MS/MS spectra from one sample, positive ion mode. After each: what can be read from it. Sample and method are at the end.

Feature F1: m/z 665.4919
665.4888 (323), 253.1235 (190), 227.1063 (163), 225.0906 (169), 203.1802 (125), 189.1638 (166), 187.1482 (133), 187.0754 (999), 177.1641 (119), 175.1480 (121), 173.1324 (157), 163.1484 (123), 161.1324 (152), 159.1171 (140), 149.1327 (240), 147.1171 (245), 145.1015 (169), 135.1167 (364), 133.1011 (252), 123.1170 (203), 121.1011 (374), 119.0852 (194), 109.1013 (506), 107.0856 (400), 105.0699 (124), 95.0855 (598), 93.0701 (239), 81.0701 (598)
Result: Ion formula probably C46H65O3+. Another ion of the same compound would help confirm this. Confidence 0.67. RT 12.2 min.
Annotated peaks: 81.0701 = C6H9+; 93.0701 = C7H9+; 95.0855 = C7H11+; 105.0699 = C8H9+; 107.0856 = C8H11+; 109.1013 = C8H13+; 119.0852 = C9H11+; 123.1170 = C9H15+; 133.1011 = C10H13+; 135.1167 = C10H15+; 145.1015 = C11H13+; 147.1171 = C11H15+; 149.1327 = C11H17+; 159.1171 = C12H15+; 161.1324 = C12H17+; 163.1484 = C12H19+; 173.1324 = C13H17+; 175.1480 = C13H19+; 177.1641 = C13H21+; 187.0754 = C12H11O2+; 187.1482 = C14H19+; 189.1638 = C14H21+; 203.1802 = C15H23+; 225.0906 = C15H13O2+; 227.1063 = C15H15O2+; 253.1235 = C17H17O2+; 665.4888 = C46H65O3+ precursor

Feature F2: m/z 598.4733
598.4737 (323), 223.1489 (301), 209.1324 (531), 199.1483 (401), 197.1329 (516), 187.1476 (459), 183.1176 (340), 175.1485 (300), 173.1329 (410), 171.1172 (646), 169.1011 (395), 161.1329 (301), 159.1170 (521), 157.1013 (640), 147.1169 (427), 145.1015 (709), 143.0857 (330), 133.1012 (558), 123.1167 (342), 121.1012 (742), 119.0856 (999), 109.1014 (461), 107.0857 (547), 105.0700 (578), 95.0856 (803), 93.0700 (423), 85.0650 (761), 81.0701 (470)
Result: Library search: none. Formula: undetermined. Small ions: 173.1329 C13H17+, 171.1172 C13H15+, 169.1011 C13H13+, 161.1329 C12H17+, 159.1170 C12H15+, 157.1013 C12H13+, 147.1169 C11H15+, 145.1015 C11H13+, 143.0857 C11H11+, 133.1012 C10H13+, 123.1167 C9H15+, 119.0856 C9H11+, 109.1014 C8H13+, 107.0857 C8H11+, 105.0700 C8H9+, 95.0856 C7H11+, 93.0700 C7H9+, 85.0650 C5H9O+, 81.0701 C6H9+. RT 12.3 min.

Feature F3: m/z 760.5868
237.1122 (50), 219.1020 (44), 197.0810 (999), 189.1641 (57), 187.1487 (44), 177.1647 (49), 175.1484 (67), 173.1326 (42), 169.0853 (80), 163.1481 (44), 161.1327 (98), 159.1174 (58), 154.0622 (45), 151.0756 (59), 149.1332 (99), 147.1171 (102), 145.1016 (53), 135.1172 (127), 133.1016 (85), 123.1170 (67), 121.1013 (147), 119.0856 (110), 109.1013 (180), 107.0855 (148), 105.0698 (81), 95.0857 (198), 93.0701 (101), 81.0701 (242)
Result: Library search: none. Formula: undetermined. Small ions: 161.1327 C12H17+, 159.1174 C12H15+, 149.1332 C11H17+, 147.1171 C11H15+, 145.1016 C11H13+, 135.1172 C10H15+, 133.1016 C10H13+, 123.1170 C9H15+, 119.0856 C9H11+, 109.1013 C8H13+, 107.0855 C8H11+, 105.0698 C8H9+, 95.0857 C7H11+, 93.0701 C7H9+, 81.0701 C6H9+. RT 12.3 min.

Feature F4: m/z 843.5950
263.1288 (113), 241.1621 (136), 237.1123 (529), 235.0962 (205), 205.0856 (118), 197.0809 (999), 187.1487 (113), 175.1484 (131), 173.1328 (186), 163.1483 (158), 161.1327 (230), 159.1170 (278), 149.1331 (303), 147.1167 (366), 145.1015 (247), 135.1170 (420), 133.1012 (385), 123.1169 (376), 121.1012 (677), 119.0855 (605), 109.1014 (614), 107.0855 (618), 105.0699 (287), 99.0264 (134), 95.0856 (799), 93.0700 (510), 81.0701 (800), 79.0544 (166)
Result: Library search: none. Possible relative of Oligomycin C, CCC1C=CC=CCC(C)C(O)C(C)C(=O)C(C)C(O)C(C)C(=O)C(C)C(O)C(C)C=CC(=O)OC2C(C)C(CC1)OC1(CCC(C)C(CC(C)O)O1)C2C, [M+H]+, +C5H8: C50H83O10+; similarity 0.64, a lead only. Formula: undetermined. Small ions: 173.1328 C13H17+, 163.1483 C12H19+, 161.1327 C12H17+, 159.1170 C12H15+, 149.1331 C11H17+, 147.1167 C11H15+, 145.1015 C11H13+, 135.1170 C10H15+, 133.1012 C10H13+, 123.1169 C9H15+, 119.0855 C9H11+, 109.1014 C8H13+, 107.0855 C8H11+, 105.0699 C8H9+, 95.0856 C7H11+, 93.0700 C7H9+, 81.0701 C6H9+, 79.0544 C6H7+. RT 12.4 min.

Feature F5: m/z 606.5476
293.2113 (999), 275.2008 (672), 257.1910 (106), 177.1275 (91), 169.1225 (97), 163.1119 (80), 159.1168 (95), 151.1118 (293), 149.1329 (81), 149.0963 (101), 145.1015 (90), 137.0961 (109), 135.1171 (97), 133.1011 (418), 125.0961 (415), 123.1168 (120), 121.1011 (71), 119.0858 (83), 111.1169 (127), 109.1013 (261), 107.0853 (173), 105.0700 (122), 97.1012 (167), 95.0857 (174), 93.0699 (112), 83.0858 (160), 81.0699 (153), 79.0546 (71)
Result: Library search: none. Formula candidates: C38H72NO4+ 0.75. If right, neutral C38H68O4, [M+NH4]+. Assuming C38H72NO4+: fragment formulas: 293.2113 C18H29O3+, 275.2008 C18H27O2+, 257.1910 C18H25O+, 177.1275 C12H17O+, 169.1225 C10H17O2+, 163.1119 C11H15O+, 159.1168 C12H15+, 151.1118 C10H15O+, 149.1329 C11H17+, 149.0963 C10H13O+, 145.1015 C11H13+, 137.0961 C9H13O+, 135.1171 C10H15+, 133.1011 C10H13+, 125.0961 C8H13O+, 123.1168 C9H15+, 119.0858 C9H11+, 111.1169 C8H15+, 109.1013 C8H13+, 107.0853 C8H11+, 105.0700 C8H9+, 97.1012 C7H13+, 95.0857 C7H11+, 93.0699 C7H9+, 83.0858 C6H11+, 81.0699 C6H9+, 79.0546 C6H7+. RT 12.4 min.

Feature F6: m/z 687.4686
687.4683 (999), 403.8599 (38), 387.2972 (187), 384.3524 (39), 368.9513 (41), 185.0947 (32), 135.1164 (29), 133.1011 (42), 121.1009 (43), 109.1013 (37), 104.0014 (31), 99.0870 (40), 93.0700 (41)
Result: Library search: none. Formula: undetermined. Small ions: 135.1164 C10H15+, 133.1011 C10H13+, 109.1013 C8H13+, 93.0700 C7H9+. RT 12.5 min.

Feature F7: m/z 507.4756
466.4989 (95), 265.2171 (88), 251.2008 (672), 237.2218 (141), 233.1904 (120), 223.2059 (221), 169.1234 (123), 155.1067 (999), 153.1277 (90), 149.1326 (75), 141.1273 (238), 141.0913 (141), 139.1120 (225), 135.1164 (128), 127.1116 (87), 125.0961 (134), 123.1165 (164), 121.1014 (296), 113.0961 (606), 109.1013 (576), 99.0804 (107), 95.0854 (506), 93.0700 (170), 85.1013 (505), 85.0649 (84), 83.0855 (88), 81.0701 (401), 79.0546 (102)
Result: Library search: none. Formula candidates: C33H63O3+ 0.49. Small ions: 155.1067 C9H15O2+, 153.1277 C10H17O+, 149.1326 C11H17+, 141.0913 C8H13O2+, 139.1120 C9H15O+, 135.1164 C10H15+, 125.0961 C8H13O+, 123.1165 C9H15+, 113.0961 C7H13O+, 109.1013 C8H13+, 99.0804 C6H11O+, 95.0854 C7H11+, 93.0700 C7H9+, 85.1013 C6H13+, 85.0649 C5H9O+, 83.0855 C6H11+, 81.0701 C6H9+, 79.0546 C6H7+. RT 12.5 min.

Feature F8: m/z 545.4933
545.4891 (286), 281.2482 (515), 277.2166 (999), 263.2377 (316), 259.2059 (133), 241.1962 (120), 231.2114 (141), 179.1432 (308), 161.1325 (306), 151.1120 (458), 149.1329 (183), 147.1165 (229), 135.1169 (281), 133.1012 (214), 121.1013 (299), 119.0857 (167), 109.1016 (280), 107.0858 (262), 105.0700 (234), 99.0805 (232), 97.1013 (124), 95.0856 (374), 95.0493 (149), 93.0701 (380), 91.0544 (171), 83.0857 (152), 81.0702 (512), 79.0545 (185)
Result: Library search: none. Formula candidates: C36H65O3+ 0.90. If right, neutral C36H64O3, [M+H]+. Assuming C36H65O3+: assigned ions: 281.2482 C18H33O2+, 277.2166 C18H29O2+, 263.2377 C18H31O+, 259.2059 C18H27O+, 241.1962 C18H25+, 231.2114 C17H27+, 179.1432 C12H19O+, 161.1325 C12H17+, 151.1120 C10H15O+, 149.1329 C11H17+, 147.1165 C11H15+, 135.1169 C10H15+, 133.1012 C10H13+, 119.0857 C9H11+, 109.1016 C8H13+, 107.0858 C8H11+, 105.0700 C8H9+, 99.0805 C6H11O+, 97.1013 C7H13+, 95.0856 C7H11+, 95.0493 C6H7O+, 93.0701 C7H9+, 91.0544 C7H7+, 83.0857 C6H11+, 81.0702 C6H9+, 79.0545 C6H7+. RT 12.5 min.

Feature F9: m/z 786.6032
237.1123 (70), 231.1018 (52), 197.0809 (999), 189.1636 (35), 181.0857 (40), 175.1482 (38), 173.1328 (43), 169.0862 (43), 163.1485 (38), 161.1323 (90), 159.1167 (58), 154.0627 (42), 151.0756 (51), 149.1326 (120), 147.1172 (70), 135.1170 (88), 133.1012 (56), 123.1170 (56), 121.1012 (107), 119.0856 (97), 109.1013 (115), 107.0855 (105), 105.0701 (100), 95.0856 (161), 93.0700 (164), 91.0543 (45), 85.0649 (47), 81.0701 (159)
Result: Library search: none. Formula: undetermined. Small ions: 161.1323 C12H17+, 159.1167 C12H15+, 149.1326 C11H17+, 147.1172 C11H15+, 135.1170 C10H15+, 133.1012 C10H13+, 123.1170 C9H15+, 119.0856 C9H11+, 109.1013 C8H13+, 107.0855 C8H11+, 105.0701 C8H9+, 95.0856 C7H11+, 93.0700 C7H9+, 81.0701 C6H9+. RT 12.5 min.

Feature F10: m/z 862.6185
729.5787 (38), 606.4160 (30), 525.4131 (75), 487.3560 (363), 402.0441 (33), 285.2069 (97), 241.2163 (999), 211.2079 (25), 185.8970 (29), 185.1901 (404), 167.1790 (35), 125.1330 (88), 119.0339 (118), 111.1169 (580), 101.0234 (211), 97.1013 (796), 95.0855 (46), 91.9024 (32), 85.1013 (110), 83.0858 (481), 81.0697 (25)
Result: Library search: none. Formula: undetermined. Small ions: 125.1330 C9H17+, 111.1169 C8H15+, 101.0234 C4H5O3+, 97.1013 C7H13+, 85.1013 C6H13+, 83.0858 C6H11+. RT 12.5 min.

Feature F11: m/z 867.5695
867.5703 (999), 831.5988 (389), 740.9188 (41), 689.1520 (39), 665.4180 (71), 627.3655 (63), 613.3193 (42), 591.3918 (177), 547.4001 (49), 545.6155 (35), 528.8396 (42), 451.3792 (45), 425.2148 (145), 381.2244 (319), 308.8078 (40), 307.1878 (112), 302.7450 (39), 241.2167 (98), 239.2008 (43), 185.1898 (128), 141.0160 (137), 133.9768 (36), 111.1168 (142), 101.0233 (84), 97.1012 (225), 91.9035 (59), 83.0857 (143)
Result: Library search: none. Formula: undetermined. Small ions: 111.1168 C8H15+, 101.0233 C4H5O3+, 97.1012 C7H13+, 83.0857 C6H11+. RT 12.5 min.

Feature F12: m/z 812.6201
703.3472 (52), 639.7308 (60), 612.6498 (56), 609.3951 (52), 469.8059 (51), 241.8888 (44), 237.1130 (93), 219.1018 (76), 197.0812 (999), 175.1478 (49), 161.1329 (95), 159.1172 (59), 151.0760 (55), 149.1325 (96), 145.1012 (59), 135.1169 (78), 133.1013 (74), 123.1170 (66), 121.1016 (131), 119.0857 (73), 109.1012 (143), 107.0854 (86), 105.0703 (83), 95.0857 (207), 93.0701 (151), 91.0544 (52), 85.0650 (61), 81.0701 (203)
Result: Ion formula probably C46H87NO8P+. This spectrum alone may not be enough to confirm it. Confidence 0.77. RT 12.6 min.
Annotated peaks: 81.0701 = C6H9+; 85.0650 = C5H9O+; 91.0544 = C7H7+; 93.0701 = C7H9+; 95.0857 = C7H11+; 105.0703 = C8H9+; 107.0854 = C8H11+; 109.1012 = C8H13+; 119.0857 = C9H11+; 123.1170 = C9H15+; 133.1013 = C10H13+; 135.1169 = C10H15+; 145.1012 = C11H13+; 149.1325 = C11H17+; 151.0760 = C9H11O2+; 159.1172 = C12H15+; 161.1329 = C12H17+; 175.1478 = C13H19+; 197.0812 = C10H13O4+; 219.1018 = C13H15O3+; 237.1130 = C13H17O4+

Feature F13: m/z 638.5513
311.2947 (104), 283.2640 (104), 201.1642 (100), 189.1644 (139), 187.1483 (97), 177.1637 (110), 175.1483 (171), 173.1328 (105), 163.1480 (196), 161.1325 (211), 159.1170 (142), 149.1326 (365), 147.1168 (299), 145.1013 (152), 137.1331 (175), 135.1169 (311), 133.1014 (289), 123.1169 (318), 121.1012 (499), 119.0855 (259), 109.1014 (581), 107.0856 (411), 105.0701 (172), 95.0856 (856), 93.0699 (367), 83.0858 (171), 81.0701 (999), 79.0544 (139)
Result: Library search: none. Formula candidates: C42H72NO3+ 0.82. Assuming C42H72NO3+: assigned ions: 311.2947 C20H39O2+, 283.2640 C18H35O2+, 201.1642 C15H21+, 189.1644 C14H21+, 187.1483 C14H19+, 177.1637 C13H21+, 175.1483 C13H19+, 173.1328 C13H17+, 163.1480 C12H19+, 161.1325 C12H17+, 159.1170 C12H15+, 149.1326 C11H17+, 147.1168 C11H15+, 145.1013 C11H13+, 137.1331 C10H17+, 135.1169 C10H15+, 133.1014 C10H13+, 123.1169 C9H15+, 119.0855 C9H11+, 109.1014 C8H13+, 107.0856 C8H11+, 105.0701 C8H9+, 95.0856 C7H11+, 93.0699 C7H9+, 83.0858 C6H11+, 81.0701 C6H9+, 79.0544 C6H7+. RT 12.6 min.

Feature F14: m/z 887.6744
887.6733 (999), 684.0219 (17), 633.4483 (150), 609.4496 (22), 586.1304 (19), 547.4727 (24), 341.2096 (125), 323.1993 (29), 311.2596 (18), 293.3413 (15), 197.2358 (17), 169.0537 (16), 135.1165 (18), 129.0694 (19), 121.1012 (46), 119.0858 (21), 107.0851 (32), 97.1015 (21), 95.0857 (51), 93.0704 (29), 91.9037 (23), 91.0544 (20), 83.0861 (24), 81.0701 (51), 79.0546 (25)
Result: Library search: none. Formula: undetermined. Small ions: 135.1165 C10H15+, 129.0694 C10H9+, 119.0858 C9H11+, 107.0851 C8H11+, 97.1015 C7H13+, 95.0857 C7H11+, 93.0704 C7H9+, 91.0544 C7H7+, 83.0861 C6H11+, 81.0701 C6H9+, 79.0546 C6H7+. RT 12.6 min.

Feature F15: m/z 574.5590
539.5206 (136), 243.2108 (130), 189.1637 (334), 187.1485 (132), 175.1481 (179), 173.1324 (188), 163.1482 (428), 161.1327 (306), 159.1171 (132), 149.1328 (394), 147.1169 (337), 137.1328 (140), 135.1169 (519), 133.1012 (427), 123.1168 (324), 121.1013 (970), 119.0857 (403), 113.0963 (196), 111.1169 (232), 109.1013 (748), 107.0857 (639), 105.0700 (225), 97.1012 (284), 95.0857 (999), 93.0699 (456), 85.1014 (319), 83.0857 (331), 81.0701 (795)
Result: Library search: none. Formula candidates: C38H72NO2+ 0.50. Precursor loses H2O + NH3 to 539.5206. Small ions: 173.1324 C13H17+, 163.1482 C12H19+, 161.1327 C12H17+, 159.1171 C12H15+, 149.1328 C11H17+, 147.1169 C11H15+, 137.1328 C10H17+, 135.1169 C10H15+, 133.1012 C10H13+, 123.1168 C9H15+, 119.0857 C9H11+, 113.0963 C7H13O+, 111.1169 C8H15+, 109.1013 C8H13+, 107.0857 C8H11+, 105.0700 C8H9+, 97.1012 C7H13+, 95.0857 C7H11+, 93.0699 C7H9+, 85.1014 C6H13+, 83.0857 C6H11+, 81.0701 C6H9+. RT 12.6 min.

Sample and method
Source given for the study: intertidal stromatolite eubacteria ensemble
MS platform: Q Exactive
Preparation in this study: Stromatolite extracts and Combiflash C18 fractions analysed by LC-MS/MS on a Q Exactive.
Setting: intertidal pool
Data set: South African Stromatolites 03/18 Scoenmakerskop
